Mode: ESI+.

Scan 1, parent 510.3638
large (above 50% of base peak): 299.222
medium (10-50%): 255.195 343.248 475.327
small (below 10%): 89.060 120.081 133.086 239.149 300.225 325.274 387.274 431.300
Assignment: Likely formula C25H48O9 ([M+NH4]+, ion C25H52NO9+). Some main peaks are unassigned, so the spectrum may be mixed. Retention time: 42.1 min.

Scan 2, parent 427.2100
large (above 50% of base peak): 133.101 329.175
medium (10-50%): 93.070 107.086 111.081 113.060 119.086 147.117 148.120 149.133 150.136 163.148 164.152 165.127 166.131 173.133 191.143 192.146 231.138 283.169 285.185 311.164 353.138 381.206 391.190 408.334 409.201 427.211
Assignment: Tentative composition C25H31O6+. This scan alone may not settle the call. Estimated probability 0.59. Retention time: 42.1 min.
Peak assignments: 93.070 = C7H9+ | 107.086 = C8H11+ | 111.081 = C7H11O+ | 113.060 = C6H9O2+ | 119.086 = C9H11+ | 133.101 = C10H13+ | 147.117 = C11H15+ | 149.133 = C11H17+ | 163.148 = C12H19+ | 165.127 = C11H17O+ | 173.133 = C13H17+ | 191.143 = C13H19O+ | 231.138 = C15H19O2+ | 283.169 = C19H23O2+ | 285.185 = C19H25O2+ | 311.164 = C20H23O3+ | 329.175 = C20H25O4+ | 353.138 = C21H21O5+ | 381.206 = C24H29O4+ | 391.190 = C25H27O4+ | 409.201 = C25H29O5+ | 427.211 = C25H31O6+ precursor

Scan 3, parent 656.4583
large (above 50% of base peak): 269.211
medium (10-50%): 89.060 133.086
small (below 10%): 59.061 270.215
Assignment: Likely formula C32H62O12 ([M+NH4]+, ion C32H66NO12+). Estimated probability 0.78. Retention time: 42.1 min.
Peak assignments: 89.060 = C4H9O2+ | 133.086 = C6H13O3+ | 269.211 = C16H29O3+

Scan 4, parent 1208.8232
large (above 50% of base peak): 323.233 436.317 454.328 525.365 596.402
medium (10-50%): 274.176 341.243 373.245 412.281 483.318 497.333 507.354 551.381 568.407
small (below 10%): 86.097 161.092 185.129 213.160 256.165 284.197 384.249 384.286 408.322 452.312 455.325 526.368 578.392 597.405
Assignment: Likely formula C30H53N5O7 ([2M+NH4]+, ion C60H110N11O14+). Likely class: Peptidomimetics. This ion alone may not settle the call. Estimated probability 0.93. Retention time: 42.1 min.
Peak assignments: 86.097 = C5H12N+ | 161.092 = C6H13N2O3+ | 185.129 = C9H17N2O2+ | 213.160 = C11H21N2O2+ | 256.165 = C12H22N3O3+ | 274.176 = C12H24N3O4+ | 284.197 = C14H26N3O3+ | 323.233 = C18H31N2O3+

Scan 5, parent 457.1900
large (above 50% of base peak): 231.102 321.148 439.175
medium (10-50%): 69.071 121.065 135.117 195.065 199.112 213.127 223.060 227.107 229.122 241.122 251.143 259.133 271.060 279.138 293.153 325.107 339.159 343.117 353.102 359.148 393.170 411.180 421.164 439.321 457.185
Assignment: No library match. No formula scored well. Small ions: 135.117 C10H15+, 121.065 C8H9O+, 69.071 C5H9+. Retention time: 42.1 min.

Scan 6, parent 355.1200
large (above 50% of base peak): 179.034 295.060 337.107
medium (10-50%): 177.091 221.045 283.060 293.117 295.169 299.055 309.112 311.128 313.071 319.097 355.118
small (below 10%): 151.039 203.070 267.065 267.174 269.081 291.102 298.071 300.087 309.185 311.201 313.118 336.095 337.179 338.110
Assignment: Likely formula C20H18O6 ([M+H]+, ion C20H19O6+). Estimated probability 0.81. Retention time: 42.2 min.
Peak assignments: 151.039 = C8H7O3+ | 177.091 = C11H13O2+ | 179.034 = C9H7O4+ | 203.070 = C12H11O3+ | 221.045 = C11H9O5+ | 267.065 = C16H11O4+ | 269.081 = C16H13O4+ | 283.060 = C16H11O5+ | 291.102 = C19H15O3+ | 293.117 = C19H17O3+ | 295.060 = C17H11O5+ | 299.055 = C16H11O6+ | 309.112 = C19H17O4+ | 311.128 = C19H19O4+ | 313.071 = C17H13O6+ | 319.097 = C20H15O4+ | 337.107 = C20H17O5+ | 355.118 = C20H19O6+ precursor

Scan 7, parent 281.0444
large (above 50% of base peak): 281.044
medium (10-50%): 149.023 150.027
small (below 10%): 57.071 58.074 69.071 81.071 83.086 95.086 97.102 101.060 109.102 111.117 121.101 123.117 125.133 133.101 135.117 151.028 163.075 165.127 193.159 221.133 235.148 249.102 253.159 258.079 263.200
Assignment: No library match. Formula candidates: C8H13N2O7S+ (62% of fragment height). Small ions: 101.060 C5H9O2+, 97.102 C7H13+, 95.086 C7H11+, 83.086 C6H11+, 81.071 C6H9+, 69.071 C5H9+, 57.071 C4H9+. Retention time: 42.2 min.

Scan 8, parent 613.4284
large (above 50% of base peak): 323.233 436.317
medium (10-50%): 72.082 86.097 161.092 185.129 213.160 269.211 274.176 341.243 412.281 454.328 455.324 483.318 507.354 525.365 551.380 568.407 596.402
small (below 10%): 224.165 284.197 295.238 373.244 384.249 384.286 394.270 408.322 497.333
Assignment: Likely formula C30H53N5O7 ([M+NH4]+, ion C30H57N6O7+). Likely class: Peptidomimetics. Estimated probability 1.00. Retention time: 42.3 min.
Peak assignments: 72.082 = C4H10N+ | 86.097 = C5H12N+ | 161.092 = C6H13N2O3+ | 185.129 = C9H17N2O2+ | 213.160 = C11H21N2O2+ | 224.165 = C13H22NO2+ | 269.211 = C16H29O3+ | 274.176 = C12H24N3O4+ | 284.197 = C14H26N3O3+ | 295.238 = C17H31N2O2+ | 323.233 = C18H31N2O3+ | 341.243 = C18H33N2O4+ | 373.244 = C17H33N4O5+ | 384.249 = C19H34N3O5+ | 384.286 = C20H38N3O4+ | 394.270 = C21H36N3O4+ | 408.322 = C23H42N3O3+ | 412.281 = C21H38N3O5+ | 455.324 = C23H43N4O5+ | 483.318 = C24H43N4O6+ | 497.333 = C25H45N4O6+ | 507.354 = C27H47N4O5+ | 525.365 = C27H49N4O6+ | 551.380 = C29H51N4O6+ | 568.407 = C29H54N5O6+ | 596.402 = C30H54N5O7+
Ranked candidates for C30H53N5O7 [M+NH4]+: emericellamide D, CCCCCCC(C)C1CC(=O)NCC(=O)NC(C(C)C)C(=O)NC(CC(C)C)C(=O)NC(C)C(=O)NC(C)C(=O)O1, p=0.14 | CCCCCCCCC1CC(=O)NCC(=O)NC(C(C)C)C(=O)NC(CC(C)C)C(=O)NC(C)C(=O)NC(C)C(=O)O1 (in silico), p=0.10 | emericellamide C, CCCCCCCC1OC(=O)C(C)NC(=O)C(C)NC(=O)C(CC(C)C)NC(=O)C(C(C)C)NC(=O)CNC(=O)C1C, p=0.05 | none of these, p=0.71

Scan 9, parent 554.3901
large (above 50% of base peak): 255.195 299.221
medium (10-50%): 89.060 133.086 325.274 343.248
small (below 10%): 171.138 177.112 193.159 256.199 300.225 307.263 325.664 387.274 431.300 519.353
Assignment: Likely formula C27H52O10 ([M+NH4]+, ion C27H56NO10+). Estimated probability 0.86. Retention time: 42.3 min.
Peak assignments: 89.060 = C4H9O2+ | 133.086 = C6H13O3+ | 177.112 = C8H17O4+ | 193.159 = C13H21O+ | 255.195 = C15H27O3+ | 299.221 = C17H31O4+ | 519.353 = C27H51O9+

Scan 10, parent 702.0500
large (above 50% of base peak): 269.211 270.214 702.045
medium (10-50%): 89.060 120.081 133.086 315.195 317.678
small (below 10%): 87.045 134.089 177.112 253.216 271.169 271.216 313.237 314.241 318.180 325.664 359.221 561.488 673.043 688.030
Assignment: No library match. No formula scored well. Small ions: 120.081 C8H10N+, 89.060 C4H9O2+. Retention time: 42.3 min.

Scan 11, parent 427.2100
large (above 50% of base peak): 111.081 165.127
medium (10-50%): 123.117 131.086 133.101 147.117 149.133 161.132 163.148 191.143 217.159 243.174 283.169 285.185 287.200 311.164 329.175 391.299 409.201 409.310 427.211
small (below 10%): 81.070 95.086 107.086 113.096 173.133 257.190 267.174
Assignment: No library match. Formula candidates: C25H31O6+ (91% of fragment height); C23H32NaO6+ (91% of fragment height). If C25H31O6+: assigned ions: 409.201 C25H29O5+, 329.175 C20H25O4+, 311.164 C20H23O3+, 287.200 C19H27O2+, 285.185 C19H25O2+, 283.169 C19H23O2+, 267.174 C19H23O+, 257.190 C18H25O+, 243.174 C17H23O+, 217.159 C15H21O+, 191.143 C13H19O+, 173.133 C13H17+, 165.127 C11H17O+, 163.148 C12H19+, 161.132 C12H17+, 149.133 C11H17+, 147.117 C11H15+, 133.101 C10H13+, 131.086 C10H11+, 123.117 C9H15+, 113.096 C7H13O+, 111.081 C7H11O+, 107.086 C8H11+, 95.086 C7H11+, 81.070 C6H9+. Precursor loses H2O to 409.201. Retention time: 42.3 min.

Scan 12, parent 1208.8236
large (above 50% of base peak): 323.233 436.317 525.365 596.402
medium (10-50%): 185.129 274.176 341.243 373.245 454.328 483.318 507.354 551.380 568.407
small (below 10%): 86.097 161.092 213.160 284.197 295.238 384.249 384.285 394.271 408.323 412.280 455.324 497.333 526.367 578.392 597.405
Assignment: Likely formula C30H53N5O7 ([2M+NH4]+, ion C60H110N11O14+). Likely class: Peptidomimetics. This ion alone may not settle the call. Estimated probability 0.93. Retention time: 42.4 min.
Peak assignments: 86.097 = C5H12N+ | 161.092 = C6H13N2O3+ | 185.129 = C9H17N2O2+ | 213.160 = C11H21N2O2+ | 274.176 = C12H24N3O4+ | 284.197 = C14H26N3O3+ | 295.238 = C17H31N2O2+ | 323.233 = C18H31N2O3+

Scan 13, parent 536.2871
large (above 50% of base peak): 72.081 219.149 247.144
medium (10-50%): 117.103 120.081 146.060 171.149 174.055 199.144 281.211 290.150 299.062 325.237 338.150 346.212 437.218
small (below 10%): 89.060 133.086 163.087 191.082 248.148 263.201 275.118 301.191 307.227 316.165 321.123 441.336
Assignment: Likely formula C29H37N5O5 ([M+H]+, ion C29H38N5O5+). Estimated probability 0.81. Retention time: 42.4 min.
Peak assignments: 72.081 = C4H10N+ | 117.103 = C5H13N2O+ | 120.081 = C8H10N+ | 146.060 = C9H8NO+ | 163.087 = C9H11N2O+ | 171.149 = C9H19N2O+ | 174.055 = C10H8NO2+ | 191.082 = C10H11N2O2+ | 199.144 = C10H19N2O2+ | 219.149 = C13H19N2O+ | 247.144 = C14H19N2O2+ | 263.201 = C17H27O2+ | 275.118 = C18H15N2O+ | 281.211 = C17H29O3+ | 290.150 = C15H20N3O3+ | 301.191 = C18H25N2O2+ | 307.227 = C19H31O3+ | 316.165 = C17H22N3O3+ | 321.123 = C19H17N2O3+ | 325.237 = C19H33O4+ | 338.150 = C19H20N3O3+ | 346.212 = C19H28N3O3+ | 437.218 = C24H29N4O4+

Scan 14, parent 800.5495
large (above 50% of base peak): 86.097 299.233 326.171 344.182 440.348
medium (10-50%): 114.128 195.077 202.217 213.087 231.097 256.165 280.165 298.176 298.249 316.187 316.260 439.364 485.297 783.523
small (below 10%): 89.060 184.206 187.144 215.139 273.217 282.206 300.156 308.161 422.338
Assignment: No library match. No formula scored well. Precursor loses NH3 to 783.523. Small ions: 114.128 C7H16N+, 89.060 C4H9O2+, 86.097 C5H12N+. Retention time: 42.5 min.

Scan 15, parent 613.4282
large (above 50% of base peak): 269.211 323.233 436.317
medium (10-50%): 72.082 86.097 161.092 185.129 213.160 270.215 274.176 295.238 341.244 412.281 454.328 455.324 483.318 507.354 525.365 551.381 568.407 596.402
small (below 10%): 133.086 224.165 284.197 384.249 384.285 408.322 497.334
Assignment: Likely formula C30H53N5O7 ([M+NH4]+, ion C30H57N6O7+). Likely class: Peptidomimetics. Estimated probability 1.00. Retention time: 42.5 min.
Peak assignments: 72.082 = C4H10N+ | 86.097 = C5H12N+ | 161.092 = C6H13N2O3+ | 185.129 = C9H17N2O2+ | 213.160 = C11H21N2O2+ | 224.165 = C13H22NO2+ | 269.211 = C16H29O3+ | 274.176 = C12H24N3O4+ | 284.197 = C14H26N3O3+ | 295.238 = C17H31N2O2+ | 323.233 = C18H31N2O3+ | 341.244 = C18H33N2O4+ | 408.322 = C23H42N3O3+ | 412.281 = C21H38N3O5+ | 436.317 = C24H42N3O4+ | 454.328 = C24H44N3O5+ | 455.324 = C23H43N4O5+ | 483.318 = C24H43N4O6+ | 497.334 = C25H45N4O6+ | 507.354 = C27H47N4O5+ | 525.365 = C27H49N4O6+ | 551.381 = C29H51N4O6+ | 568.407 = C29H54N5O6+ | 596.402 = C30H54N5O7+
Ranked candidates for C30H53N5O7 [M+NH4]+: emericellamide D, CCCCCCC(C)C1CC(=O)NCC(=O)NC(C(C)C)C(=O)NC(CC(C)C)C(=O)NC(C)C(=O)NC(C)C(=O)O1, p=0.14 | CCCCCCCCC1CC(=O)NCC(=O)NC(C(C)C)C(=O)NC(CC(C)C)C(=O)NC(C)C(=O)NC(C)C(=O)O1 (in silico), p=0.10 | emericellamide C, CCCCCCCC1OC(=O)C(C)NC(=O)C(C)NC(=O)C(CC(C)C)NC(=O)C(C(C)C)NC(=O)CNC(=O)C1C, p=0.05 | none of these, p=0.71

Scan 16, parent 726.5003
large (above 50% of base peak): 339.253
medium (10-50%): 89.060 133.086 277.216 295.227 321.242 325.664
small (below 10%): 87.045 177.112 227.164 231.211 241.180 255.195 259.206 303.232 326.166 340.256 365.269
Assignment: Likely formula C36H68O13 ([M+NH4]+, ion C36H72NO13+). Estimated probability 0.82. Retention time: 42.5 min.
Peak assignments: 89.060 = C4H9O2+ | 133.086 = C6H13O3+ | 177.112 = C8H17O4+ | 241.180 = C14H25O3+ | 255.195 = C15H27O3+ | 259.206 = C18H27O+ | 277.216 = C18H29O2+ | 295.227 = C18H31O3+ | 321.242 = C20H33O3+ | 339.253 = C20H35O4+ | 365.269 = C22H37O4+

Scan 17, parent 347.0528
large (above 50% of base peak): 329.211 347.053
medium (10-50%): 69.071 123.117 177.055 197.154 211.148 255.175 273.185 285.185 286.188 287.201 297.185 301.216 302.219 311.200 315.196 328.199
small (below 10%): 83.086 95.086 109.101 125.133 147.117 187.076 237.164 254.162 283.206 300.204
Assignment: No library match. No formula scored well. Small ions: 125.133 C9H17+, 123.117 C9H15+, 109.101 C8H13+, 95.086 C7H11+, 83.086 C6H11+, 69.071 C5H9+. Retention time: 42.6 min.

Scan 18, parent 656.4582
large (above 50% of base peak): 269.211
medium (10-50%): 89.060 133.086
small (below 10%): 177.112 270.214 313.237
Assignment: Likely formula C32H62O12 ([M+NH4]+, ion C32H66NO12+). Estimated probability 0.78. Retention time: 42.7 min.
Peak assignments: 89.060 = C4H9O2+ | 133.086 = C6H13O3+ | 269.211 = C16H29O3+ | 313.237 = C18H33O4+

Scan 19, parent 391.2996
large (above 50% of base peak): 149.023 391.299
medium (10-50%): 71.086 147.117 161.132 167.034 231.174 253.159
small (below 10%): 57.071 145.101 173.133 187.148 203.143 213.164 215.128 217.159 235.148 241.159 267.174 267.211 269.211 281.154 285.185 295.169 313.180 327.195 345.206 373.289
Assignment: Tentative composition C28H39O+. This ion alone may not settle the call. Retention time: 42.7 min.

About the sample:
Source: Aspergillus nidulans
Acquired on: Q Exactive
Preparation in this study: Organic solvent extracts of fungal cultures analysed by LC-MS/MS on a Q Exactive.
Strain: FGSC A4
Extract: organic solvent extract
Genotype: wild type
Dataset: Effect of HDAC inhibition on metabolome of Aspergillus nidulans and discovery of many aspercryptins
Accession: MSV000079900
